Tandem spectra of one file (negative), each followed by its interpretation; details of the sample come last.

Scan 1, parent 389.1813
MZ:59.014 | height:100 | label:C2H3O2-
MZ:67.007 | height:3
MZ:87.009 | height:6 | label:C3H3O3-
MZ:101.132 | height:3
MZ:109.033 | height:3
MZ:149.095 | height:4
MZ:211.233 | height:3
Identity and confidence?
Best ion formula, uncertain: C18H29O9-. The spectrum may be mixed. It comes off at 4.1 min. Collision energy 30.

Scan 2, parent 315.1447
MZ:59.014 | height:100 | label:C2H3O2-
MZ:87.009 | height:28 | label:C3H3O3-
MZ:110.095 | height:15
MZ:141.057 | height:15
MZ:146.130 | height:14
MZ:255.199 | height:13
MZ:255.234 | height:35
MZ:315.144 | height:20 | label:precursor
What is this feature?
Best ion formula, uncertain: C15H23O7-. This scan alone may not settle the call. It comes off at 4.1 min. Collision energy 30.

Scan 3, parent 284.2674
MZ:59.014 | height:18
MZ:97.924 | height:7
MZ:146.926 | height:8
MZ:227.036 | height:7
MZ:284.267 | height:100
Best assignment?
Composition C18H35O2-; not identified further. The selected precursor is its M+1 isotope peak. It comes off at 4.1 min. Collision energy 30.

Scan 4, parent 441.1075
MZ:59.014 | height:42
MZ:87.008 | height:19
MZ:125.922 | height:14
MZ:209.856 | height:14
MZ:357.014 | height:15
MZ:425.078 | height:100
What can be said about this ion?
Formula candidates: C17H21N4O8S- (score 0.11, explains 77%). The spectrum may be mixed. It comes off at 4.1 min. Collision energy 30.

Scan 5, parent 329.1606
MZ:55.938 | height:26
MZ:59.014 | height:100 | label:C2H3O2-
MZ:87.009 | height:54 | label:C3H3O3-
MZ:93.898 | height:22
MZ:143.071 | height:37 | label:C7H11O3-
MZ:329.160 | height:73 | label:precursor
Annotation?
Best ion formula, uncertain: C16H25O7-. This scan alone may not settle the call. The spectrum may be mixed. It comes off at 4.1 min. Collision energy 30.

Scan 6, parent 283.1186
MZ:57.034 | height:63 | label:C3H5O-
MZ:83.050 | height:100 | label:C5H7O-
MZ:99.045 | height:66 | label:C5H7O2-
MZ:125.830 | height:58
MZ:201.077 | height:67 | label:C9H13O5- loss of C5H6O
MZ:239.201 | height:66
Which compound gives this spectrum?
Composition C14H19O6-; not identified further. This scan alone may not settle the call. The spectrum may be mixed. It comes off at 4.2 min. Collision energy 30.

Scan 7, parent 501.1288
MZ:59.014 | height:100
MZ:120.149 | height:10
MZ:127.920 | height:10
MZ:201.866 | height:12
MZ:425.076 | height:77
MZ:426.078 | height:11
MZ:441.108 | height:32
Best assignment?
Neutral losses: C2H4O2 to 441.108. Formula candidates: C19H25N4O10S- (score 0.36, explains 65%). The spectrum may be mixed. It comes off at 4.2 min. Collision energy 30.

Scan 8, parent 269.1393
MZ:72.993 | height:99 | label:C2HO3-
MZ:83.079 | height:69
MZ:269.142 | height:100 | label:precursor
What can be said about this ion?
Composition C14H21O5-; not identified further. This scan alone may not settle the call. The spectrum may be mixed. It comes off at 4.2 min. Collision energy 30.

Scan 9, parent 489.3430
MZ:59.014 | height:100 | label:C2H3O2-
MZ:87.009 | height:7 | label:C3H3O3-
MZ:144.144 | height:5
MZ:233.088 | height:4
MZ:281.247 | height:22
Identity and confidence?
Best ion formula, uncertain: C26H49O8-. This scan alone may not settle the call. It comes off at 4.2 min. Collision energy 30.

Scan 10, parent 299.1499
MZ:59.014 | height:100 | label:C2H3O2-
MZ:87.009 | height:34 | label:C3H3O3-
MZ:97.066 | height:32 | label:C6H9O-
MZ:202.897 | height:25
MZ:217.004 | height:52
MZ:282.994 | height:30
MZ:299.150 | height:61 | label:precursor
Best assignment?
Best ion formula, uncertain: C15H23O6-. This scan alone may not settle the call. The spectrum may be mixed. It comes off at 4.2 min. Collision energy 30.

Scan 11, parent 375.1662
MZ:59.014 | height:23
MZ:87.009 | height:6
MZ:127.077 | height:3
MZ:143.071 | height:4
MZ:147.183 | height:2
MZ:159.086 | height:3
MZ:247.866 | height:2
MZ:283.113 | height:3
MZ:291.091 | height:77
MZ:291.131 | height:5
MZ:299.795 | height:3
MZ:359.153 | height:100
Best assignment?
Best ion formula, uncertain: C17H27O9-. This scan alone may not settle the call. Some main peaks are unassigned, so the spectrum may be mixed. The spectrum may be mixed. It comes off at 4.2 min. Collision energy 30.

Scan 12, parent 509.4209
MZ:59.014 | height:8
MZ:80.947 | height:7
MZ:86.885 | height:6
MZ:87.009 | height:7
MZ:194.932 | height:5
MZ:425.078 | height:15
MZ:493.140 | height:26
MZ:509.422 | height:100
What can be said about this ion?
Unassigned. It comes off at 4.2 min. Collision energy 30.

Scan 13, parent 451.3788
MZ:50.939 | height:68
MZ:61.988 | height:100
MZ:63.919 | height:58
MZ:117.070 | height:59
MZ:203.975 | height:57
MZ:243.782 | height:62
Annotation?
Composition C28H51O4-; not identified further. This scan alone may not settle the call. Some main peaks are unassigned, so the spectrum may be mixed. The spectrum may be mixed. It comes off at 4.2 min. Collision energy 30.

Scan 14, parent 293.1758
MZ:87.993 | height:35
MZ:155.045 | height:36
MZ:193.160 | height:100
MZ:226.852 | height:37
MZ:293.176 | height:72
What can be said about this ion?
Best ion formula, uncertain: C17H25O4-. The spectrum may be mixed. It comes off at 4.2 min. Collision energy 30.

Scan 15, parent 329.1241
MZ:59.014 | height:100 | label:C2H3O2-
MZ:87.009 | height:44 | label:C3H3O3-
MZ:97.066 | height:15 | label:C6H9O-
MZ:143.071 | height:37 | label:C7H11O3-
Best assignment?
Composition C15H21O8-; not identified further. This scan alone may not settle the call. The spectrum may be mixed. It comes off at 4.2 min. Collision energy 30.

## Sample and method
Source: Caenorhabditis elegans
MS platform: Thermo Orbitrap ID-X Tribrid
Material: whole worms (day 1 adults)
Medium: NGM plates with OP50, 51 mM NaCl
Method: negative mode lipidomics, C18
Genotype: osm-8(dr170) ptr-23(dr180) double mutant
Time: day 1 adult
Run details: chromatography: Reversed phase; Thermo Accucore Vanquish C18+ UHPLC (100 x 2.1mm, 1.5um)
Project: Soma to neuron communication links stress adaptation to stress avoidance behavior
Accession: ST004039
